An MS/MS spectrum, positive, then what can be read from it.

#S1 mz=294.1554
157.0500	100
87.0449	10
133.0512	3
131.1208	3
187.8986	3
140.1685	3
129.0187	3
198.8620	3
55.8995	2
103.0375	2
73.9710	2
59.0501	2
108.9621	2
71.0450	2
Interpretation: Tentatively Triethyl citrate, CCOC(=O)CC(O)(CC(=O)OCC)C(=O)OCC (C12H20O7, [M+NH4]+). Estimated probability 0.54. Eluted at 7.3 min.
Annotated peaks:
- 87.0449: C4H7O2+
Chance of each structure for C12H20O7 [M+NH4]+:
- Triethyl citrate, CCOC(=O)CC(O)(CC(=O)OCC)C(=O)OCC (54%)
- something else (46%)

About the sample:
Source: Homo sapiens
Mass spectrometer: Q Exactive
Treatment: untreated
Material: cultured cells
Dataset: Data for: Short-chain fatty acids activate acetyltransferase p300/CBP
